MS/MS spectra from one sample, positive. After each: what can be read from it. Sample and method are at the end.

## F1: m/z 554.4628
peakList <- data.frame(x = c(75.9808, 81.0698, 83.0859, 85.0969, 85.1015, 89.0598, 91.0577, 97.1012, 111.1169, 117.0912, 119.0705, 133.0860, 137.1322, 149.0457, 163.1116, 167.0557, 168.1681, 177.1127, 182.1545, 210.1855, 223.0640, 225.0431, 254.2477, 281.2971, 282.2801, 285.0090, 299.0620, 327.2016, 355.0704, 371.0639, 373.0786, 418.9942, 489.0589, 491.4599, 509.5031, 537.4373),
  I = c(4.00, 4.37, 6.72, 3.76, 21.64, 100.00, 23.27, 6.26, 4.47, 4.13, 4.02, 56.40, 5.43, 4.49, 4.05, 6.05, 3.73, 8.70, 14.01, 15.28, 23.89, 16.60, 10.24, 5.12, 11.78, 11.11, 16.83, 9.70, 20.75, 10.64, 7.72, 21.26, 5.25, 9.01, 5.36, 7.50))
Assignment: [M+NH4]+ of C29H60O8; a weak lead is CCCCCCCCCCCCCCCOCCOCCOCCOCCOCCOCCOCCO or something close to it. Likely class: Organooxygen compounds. Confidence 0.50. Eluted at 11.7 min.
Possible structures for C29H60O8 [M+NH4]+ (probability): CCCCCCCCCCCCCCCOCCOCCOCCOCCOCCOCCOCCO: 42%; none of these: 58%
Peaks: 537.4373 = C29H61O8+ (NH3 lost); 327.2016 = C14H31O8+; 282.2801 = C18H36NO+; 254.2477 = C16H32NO+; 210.1855 = C13H24NO+; 182.1545 = C11H20NO+; 167.0557 = C5H11O6+; 163.1116 = C11H15O+; 137.1322 = C10H17+; 119.0705 = C5H11O3+; 117.0912 = C6H13O2+; 111.1169 = C8H15+; 97.1012 = C7H13+; 85.1015 = C6H13+; 83.0859 = C6H11+; 81.0698 = C6H9+

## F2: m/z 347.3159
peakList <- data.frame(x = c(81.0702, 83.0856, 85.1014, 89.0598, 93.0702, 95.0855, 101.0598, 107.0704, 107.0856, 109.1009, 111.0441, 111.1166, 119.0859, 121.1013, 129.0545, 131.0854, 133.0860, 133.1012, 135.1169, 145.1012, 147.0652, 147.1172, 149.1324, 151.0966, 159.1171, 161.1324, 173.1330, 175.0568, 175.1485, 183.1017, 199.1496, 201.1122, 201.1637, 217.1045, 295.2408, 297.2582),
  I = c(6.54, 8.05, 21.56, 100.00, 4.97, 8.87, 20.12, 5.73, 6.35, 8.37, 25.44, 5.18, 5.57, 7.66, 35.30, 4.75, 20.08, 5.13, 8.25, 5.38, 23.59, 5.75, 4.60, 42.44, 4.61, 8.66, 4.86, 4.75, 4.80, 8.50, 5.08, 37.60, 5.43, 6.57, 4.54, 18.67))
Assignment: C20H43O4+; most likely C20H42O4 as [M+H]+. No structure assigned. Likely class: Organooxygen compounds. Confidence 0.75. Eluted at 11.5 min.
Possible structures for C20H42O4 [M+H]+ (probability): 2-[2-(2-tetradecoxyethoxy)ethoxy]ethanol, CCCCCCCCCCCCCCOCCOCCOCCO: 38%; none of these: 62%
Peaks: 175.1485 = C13H19+ (C7H24O4 lost); 161.1324 = C12H17+ (C8H26O4 lost); 151.0966 = C6H15O4+ (C14H28 lost); 149.1324 = C11H17+ (C9H26O4 lost); 147.1172 = C11H15+; 135.1169 = C10H15+; 133.1012 = C10H13+; 121.1013 = C9H13+; 119.0859 = C9H11+; 111.1166 = C8H15+; 109.1009 = C8H13+; 107.0856 = C8H11+; 107.0704 = C4H11O3+; 101.0598 = C5H9O2+; 95.0855 = C7H11+; 93.0702 = C7H9+; 85.1014 = C6H13+; 83.0856 = C6H11+; 81.0702 = C6H9+

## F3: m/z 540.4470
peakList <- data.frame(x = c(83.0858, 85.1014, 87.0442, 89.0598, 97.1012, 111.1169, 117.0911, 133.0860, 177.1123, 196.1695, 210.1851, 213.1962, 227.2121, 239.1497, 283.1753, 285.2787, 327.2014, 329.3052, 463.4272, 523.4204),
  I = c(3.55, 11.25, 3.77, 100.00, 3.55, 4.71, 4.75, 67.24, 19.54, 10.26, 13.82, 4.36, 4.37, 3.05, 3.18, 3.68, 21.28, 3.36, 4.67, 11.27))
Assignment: [M+NH4]+ of C28H58O8; a weak lead is CCCCCCCCCCCCCCOCCOCCOCCOCCOCCOCCOCCO or something close to it. Likely class: Organooxygen compounds. Confidence 0.57. Eluted at 11.4 min.
Possible structures for C28H58O8 [M+NH4]+ (probability): CCCCCCCCCCCCCCOCCOCCOCCOCCOCCOCCOCCO: 57%; none of these: 43%
Peaks: 523.4204 = C28H59O8+ (NH3 lost); 327.2014 = C14H31O8+; 210.1851 = C13H24NO+; 196.1695 = C12H22NO+; 117.0911 = C6H13O2+; 111.1169 = C8H15+; 85.1014 = C6H13+

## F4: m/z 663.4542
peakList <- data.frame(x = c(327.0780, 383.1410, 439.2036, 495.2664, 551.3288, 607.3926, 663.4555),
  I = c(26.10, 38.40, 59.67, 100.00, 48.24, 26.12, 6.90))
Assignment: Precursor loses C4H8 to 607.3926. Ranked ion formulas (unconfirmed): C42H64O4P+, score 0.59. The first would be C42H63O4P as [M+H]+. If C42H64O4P+: fragments: 607.3926 C38H56O4P+, 551.3288 C34H48O4P+, 495.2664 C30H40O4P+, 439.2036 C26H32O4P+, 383.1410 C22H24O4P+, 327.0780 C18H16O4P+. Eluted at 11.7 min.

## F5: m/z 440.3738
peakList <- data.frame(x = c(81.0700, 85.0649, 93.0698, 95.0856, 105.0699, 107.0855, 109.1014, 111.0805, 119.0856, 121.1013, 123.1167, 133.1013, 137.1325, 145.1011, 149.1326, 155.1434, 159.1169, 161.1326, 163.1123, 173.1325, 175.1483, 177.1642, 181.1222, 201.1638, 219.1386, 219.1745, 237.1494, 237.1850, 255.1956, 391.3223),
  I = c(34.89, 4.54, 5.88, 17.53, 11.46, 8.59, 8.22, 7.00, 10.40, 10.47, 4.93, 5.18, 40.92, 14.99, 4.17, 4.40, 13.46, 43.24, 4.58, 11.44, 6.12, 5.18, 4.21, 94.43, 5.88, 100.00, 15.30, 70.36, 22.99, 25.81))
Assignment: C26H50NO4+; most likely C26H46O4 as [M+NH4]+. No structure assigned. Confidence 0.88. Eluted at 11.6 min.
Peaks: 255.1956 = C15H27O3+ (C11H23NO lost); 237.1850 = C15H25O2+; 237.1494 = C14H21O3+; 219.1745 = C15H23O+; 219.1386 = C14H19O2+; 201.1638 = C15H21+; 181.1222 = C11H17O2+; 177.1642 = C13H21+; 175.1483 = C13H19+; 173.1325 = C13H17+; 163.1123 = C11H15O+; 161.1326 = C12H17+; 159.1169 = C12H15+; 155.1434 = C10H19O+; 149.1326 = C11H17+; 145.1011 = C11H13+; 137.1325 = C10H17+; 133.1013 = C10H13+; 123.1167 = C9H15+; 121.1013 = C9H13+; 119.0856 = C9H11+; 111.0805 = C7H11O+; 109.1014 = C8H13+; 107.0855 = C8H11+; 105.0699 = C8H9+; 95.0856 = C7H11+; 93.0698 = C7H9+; 85.0649 = C5H9O+; 81.0700 = C6H9+

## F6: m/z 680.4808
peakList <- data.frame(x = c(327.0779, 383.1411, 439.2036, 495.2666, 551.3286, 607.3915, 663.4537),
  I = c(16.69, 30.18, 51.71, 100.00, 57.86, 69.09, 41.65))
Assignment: [M+NH4]+ of C42H63O4P, probably Tris(2,4-di-tert-butylphenyl)phosphate, CC(C)(C)c1ccc(OP(=O)(Oc2ccc(C(C)(C)C)cc2C(C)(C)C)Oc2ccc(C(C)(C)C)cc2C(C)(C)C)c(C(C)(C)C)c1. Likely class: Organic phosphoric acids and derivatives. Confidence 0.84. Eluted at 11.7 min.
Possible structures for C42H63O4P [M+NH4]+ (probability): Tris(2,4-di-tert-butylphenyl)phosphate, CC(C)(C)c1ccc(OP(=O)(Oc2ccc(C(C)(C)C)cc2C(C)(C)C)Oc2ccc(C(C)(C)C)cc2C(C)(C)C)c(C(C)(C)C)c1: 84%; none of these: 16%
Peaks: 663.4537 = C42H64O4P+ (NH3 lost); 607.3915 = C38H56O4P+ (C4H11N lost); 551.3286 = C34H48O4P+ (C8H19N lost); 495.2666 = C30H40O4P+ (C12H27N lost); 439.2036 = C26H32O4P+; 383.1411 = C22H24O4P+; 327.0779 = C18H16O4P+

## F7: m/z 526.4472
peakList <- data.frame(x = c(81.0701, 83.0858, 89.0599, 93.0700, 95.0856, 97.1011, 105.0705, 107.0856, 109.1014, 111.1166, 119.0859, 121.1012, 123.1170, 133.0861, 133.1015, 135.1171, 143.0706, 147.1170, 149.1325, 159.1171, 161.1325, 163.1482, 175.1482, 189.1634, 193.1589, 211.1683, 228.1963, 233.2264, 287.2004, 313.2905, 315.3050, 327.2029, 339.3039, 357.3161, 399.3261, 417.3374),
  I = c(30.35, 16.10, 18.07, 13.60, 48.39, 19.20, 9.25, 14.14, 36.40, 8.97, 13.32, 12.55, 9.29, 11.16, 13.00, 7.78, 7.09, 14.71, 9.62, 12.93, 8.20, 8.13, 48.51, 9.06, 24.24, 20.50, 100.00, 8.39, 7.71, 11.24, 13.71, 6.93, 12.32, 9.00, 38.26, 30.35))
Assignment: By mass alone: 163.1482 C12H19+, 161.1325 C12H17+, 159.1171 C12H15+, 149.1325 C11H17+, 147.1170 C11H15+, 143.0706 C7H11O3+, 135.1171 C10H15+, 133.1015 C10H13+, 133.0861 C6H13O3+, 123.1170 C9H15+, 121.1012 C9H13+, 119.0859 C9H11+, 111.1166 C8H15+, 109.1014 C8H13+, 107.0856 C8H11+, 97.1011 C7H13+, 95.0856 C7H11+, 93.0700 C7H9+, 89.0599 C4H9O2+, 83.0858 C6H11+, 81.0701 C6H9+. Possible markers: 89.0599 (polyethylene glycol unit). Eluted at 11.8 min.

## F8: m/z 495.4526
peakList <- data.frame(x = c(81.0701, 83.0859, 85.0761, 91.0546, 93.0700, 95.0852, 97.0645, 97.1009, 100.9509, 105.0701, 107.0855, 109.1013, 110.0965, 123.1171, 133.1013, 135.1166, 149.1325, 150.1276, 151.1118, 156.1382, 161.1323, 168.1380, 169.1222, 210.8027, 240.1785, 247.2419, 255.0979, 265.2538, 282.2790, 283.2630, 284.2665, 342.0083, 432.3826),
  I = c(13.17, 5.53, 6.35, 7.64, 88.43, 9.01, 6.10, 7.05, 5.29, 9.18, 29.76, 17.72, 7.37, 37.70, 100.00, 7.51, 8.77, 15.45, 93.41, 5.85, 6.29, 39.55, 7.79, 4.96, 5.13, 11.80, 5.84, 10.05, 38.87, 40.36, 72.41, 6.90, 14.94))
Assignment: Tentative composition C30H59N2O3+. Another ion of the same compound would help confirm this. Confidence 0.88. Eluted at 11.5 min.
Peaks: 283.2630 = C18H35O2+; 282.2790 = C18H36NO+; 247.2419 = C18H31+; 169.1222 = C10H17O2+; 168.1380 = C10H18NO+; 161.1323 = C12H17+; 156.1382 = C9H18NO+; 151.1118 = C10H15O+; 150.1276 = C10H16N+; 149.1325 = C11H17+; 135.1166 = C10H15+; 133.1013 = C10H13+; 123.1171 = C9H15+; 110.0965 = C7H12N+; 109.1013 = C8H13+; 107.0855 = C8H11+; 105.0701 = C8H9+; 97.1009 = C7H13+; 97.0645 = C6H9O+; 95.0852 = C7H11+; 93.0700 = C7H9+; 91.0546 = C7H7+; 85.0761 = C4H9N2+; 83.0859 = C6H11+; 81.0701 = C6H9+

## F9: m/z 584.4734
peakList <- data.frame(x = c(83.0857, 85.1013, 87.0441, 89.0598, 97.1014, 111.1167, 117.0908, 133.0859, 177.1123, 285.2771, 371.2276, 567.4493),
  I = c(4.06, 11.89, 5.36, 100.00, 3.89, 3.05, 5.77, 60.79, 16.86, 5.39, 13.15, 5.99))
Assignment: [M+NH4]+ of C30H62O9; a weak lead is CCCCCCCCCCCCCCOCCOCCOCCOCCOCCOCCOCCOCCO or something close to it. Likely class: Organooxygen compounds. Confidence 0.58. Eluted at 11.4 min.
Possible structures for C30H62O9 [M+NH4]+ (probability): CCCCCCCCCCCCCCOCCOCCOCCOCCOCCOCCOCCOCCO: 58%; none of these: 42%
Peaks: 371.2276 = C16H35O9+; 177.1123 = C8H17O4+; 133.0859 = C6H13O3+; 117.0908 = C6H13O2+; 89.0598 = C4H9O2+; 87.0441 = C4H7O2+; 85.1013 = C6H13+; 83.0857 = C6H11+

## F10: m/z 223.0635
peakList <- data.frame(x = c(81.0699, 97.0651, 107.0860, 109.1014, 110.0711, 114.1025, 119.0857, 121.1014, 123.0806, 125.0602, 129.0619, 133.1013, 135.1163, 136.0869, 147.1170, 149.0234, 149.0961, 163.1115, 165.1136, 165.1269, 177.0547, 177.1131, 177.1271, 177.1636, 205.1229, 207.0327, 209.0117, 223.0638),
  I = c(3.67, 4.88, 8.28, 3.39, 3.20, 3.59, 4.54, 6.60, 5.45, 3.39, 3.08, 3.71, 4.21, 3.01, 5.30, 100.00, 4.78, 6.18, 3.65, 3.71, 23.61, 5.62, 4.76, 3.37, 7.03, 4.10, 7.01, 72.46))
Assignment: By mass alone: 107.0860 C8H11+. Eluted at 11.6 min.

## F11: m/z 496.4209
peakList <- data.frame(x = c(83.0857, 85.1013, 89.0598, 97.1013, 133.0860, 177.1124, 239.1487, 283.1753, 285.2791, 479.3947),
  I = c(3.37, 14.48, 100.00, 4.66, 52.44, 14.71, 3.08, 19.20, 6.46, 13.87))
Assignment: C26H58NO7+; most likely C26H54O7 as [M+NH4]+. No structure assigned. Confidence 0.89. Eluted at 11.4 min.
Possible structures for C26H54O7 [M+NH4]+ (probability): 3,6,9,12,15,18-Hexaoxadotriacontan-1-ol, CCCCCCCCCCCCCCOCCOCCOCCOCCOCCOCCO: 30%; CCCCCCCCCCCCC(C)OCCOCCOCCOCCOCCOCCO (in silico): 7%; none of these: 63%
Peaks: 479.3947 = C26H55O7+ (NH3 lost); 283.1753 = C12H27O7+; 97.1013 = C7H13+; 85.1013 = C6H13+

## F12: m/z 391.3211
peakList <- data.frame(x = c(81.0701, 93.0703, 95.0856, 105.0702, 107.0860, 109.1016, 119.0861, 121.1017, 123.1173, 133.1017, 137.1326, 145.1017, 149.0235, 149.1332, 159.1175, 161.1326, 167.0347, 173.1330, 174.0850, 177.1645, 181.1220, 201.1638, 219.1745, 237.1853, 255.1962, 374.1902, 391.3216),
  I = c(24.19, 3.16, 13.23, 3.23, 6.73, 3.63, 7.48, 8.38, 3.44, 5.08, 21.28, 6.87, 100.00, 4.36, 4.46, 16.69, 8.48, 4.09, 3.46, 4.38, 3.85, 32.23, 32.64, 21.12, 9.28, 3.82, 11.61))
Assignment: C25H43O3+; most likely C25H42O3 as [M+H]+. No structure assigned. Confidence 0.95. Eluted at 11.8 min.
Peaks: 391.3216 = precursor; 255.1962 = C15H27O3+ (C10H16 lost); 237.1853 = C15H25O2+ (C10H18O lost); 219.1745 = C15H23O+ (C10H20O2 lost); 201.1638 = C15H21+ (C10H22O3 lost); 177.1645 = C13H21+; 173.1330 = C13H17+; 161.1326 = C12H17+; 159.1175 = C12H15+; 149.1332 = C11H17+; 145.1017 = C11H13+; 137.1326 = C10H17+; 133.1017 = C10H13+; 121.1017 = C9H13+; 119.0861 = C9H11+; 107.0860 = C8H11+; 95.0856 = C7H11+; 81.0701 = C6H9+

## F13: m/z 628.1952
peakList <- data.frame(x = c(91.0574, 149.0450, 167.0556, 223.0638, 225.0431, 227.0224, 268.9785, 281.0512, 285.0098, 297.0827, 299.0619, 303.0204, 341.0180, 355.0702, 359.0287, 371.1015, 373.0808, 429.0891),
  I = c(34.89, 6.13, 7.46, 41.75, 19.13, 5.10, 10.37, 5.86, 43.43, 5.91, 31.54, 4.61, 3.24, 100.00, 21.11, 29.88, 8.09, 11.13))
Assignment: Reads as siloxane background ion. Confidence 0.95. Eluted at 11.6 min.

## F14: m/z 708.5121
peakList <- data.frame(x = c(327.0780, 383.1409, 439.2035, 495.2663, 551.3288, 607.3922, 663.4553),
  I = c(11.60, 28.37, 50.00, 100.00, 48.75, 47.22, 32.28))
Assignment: Reads as siloxane background ion. A better scan would help confirm this. Confidence 0.93. Eluted at 11.6 min.

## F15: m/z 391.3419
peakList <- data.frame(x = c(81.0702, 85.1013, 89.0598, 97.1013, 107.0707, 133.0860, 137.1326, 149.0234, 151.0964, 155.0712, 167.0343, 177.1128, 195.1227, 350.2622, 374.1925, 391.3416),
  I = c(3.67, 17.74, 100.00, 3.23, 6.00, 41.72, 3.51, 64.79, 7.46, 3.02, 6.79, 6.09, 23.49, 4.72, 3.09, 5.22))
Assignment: [M+H]+ of C22H46O5; probably 2-[2-[2-(2-tetradecoxyethoxy)ethoxy]ethoxy]ethanol, CCCCCCCCCCCCCCOCCOCCOCCOCCO or a near isomer. Confidence 0.70. Eluted at 11.4 min.
Possible structures for C22H46O5 [M+H]+ (probability): 2-[2-[2-(2-tetradecoxyethoxy)ethoxy]ethoxy]ethanol, CCCCCCCCCCCCCCOCCOCCOCCOCCO: 70%; none of these: 30%
Peaks: 391.3416 = precursor; 195.1227 = C8H19O5+ (C14H28 lost); 151.0964 = C6H15O4+; 107.0707 = C4H11O3+; 85.1013 = C6H13+

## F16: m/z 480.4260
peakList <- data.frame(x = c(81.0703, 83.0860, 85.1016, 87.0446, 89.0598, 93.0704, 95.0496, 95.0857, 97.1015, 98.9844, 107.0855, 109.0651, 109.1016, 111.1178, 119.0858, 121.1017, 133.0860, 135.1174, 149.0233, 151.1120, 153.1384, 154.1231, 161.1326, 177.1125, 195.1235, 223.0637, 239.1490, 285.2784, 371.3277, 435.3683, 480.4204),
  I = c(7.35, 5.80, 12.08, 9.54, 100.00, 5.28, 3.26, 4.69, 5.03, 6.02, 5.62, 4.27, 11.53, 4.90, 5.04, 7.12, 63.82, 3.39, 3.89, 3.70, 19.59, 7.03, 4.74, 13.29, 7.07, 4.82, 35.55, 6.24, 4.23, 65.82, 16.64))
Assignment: Tentative composition C26H58NO6+. A better scan would help confirm this. Confidence 0.72. Eluted at 11.4 min.
Possible structures for C26H54O6 [M+NH4]+ (probability): 2-[2-[2-[2-(2-hexadecoxyethoxy)ethoxy]ethoxy]ethoxy]ethanol, CCCCCCCCCCCCCCCCOCCOCCOCCOCCOCCO: 26%; none of these: 74%
Peaks: 480.4204 = precursor; 435.3683 = C24H51O6+ (C2H7N lost); 239.1490 = C10H23O6+; 195.1235 = C8H19O5+; 161.1326 = C12H17+; 154.1231 = C9H16NO+; 121.1017 = C9H13+; 119.0858 = C9H11+; 111.1178 = C8H15+; 109.1016 = C8H13+; 109.0651 = C7H9O+; 107.0855 = C8H11+; 97.1015 = C7H13+; 95.0857 = C7H11+; 93.0704 = C7H9+; 87.0446 = C4H7O2+; 85.1016 = C6H13+; 83.0860 = C6H11+; 81.0703 = C6H9+

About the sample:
Source given for the study: environmental samples
Acquired on: Q Exactive
Preparation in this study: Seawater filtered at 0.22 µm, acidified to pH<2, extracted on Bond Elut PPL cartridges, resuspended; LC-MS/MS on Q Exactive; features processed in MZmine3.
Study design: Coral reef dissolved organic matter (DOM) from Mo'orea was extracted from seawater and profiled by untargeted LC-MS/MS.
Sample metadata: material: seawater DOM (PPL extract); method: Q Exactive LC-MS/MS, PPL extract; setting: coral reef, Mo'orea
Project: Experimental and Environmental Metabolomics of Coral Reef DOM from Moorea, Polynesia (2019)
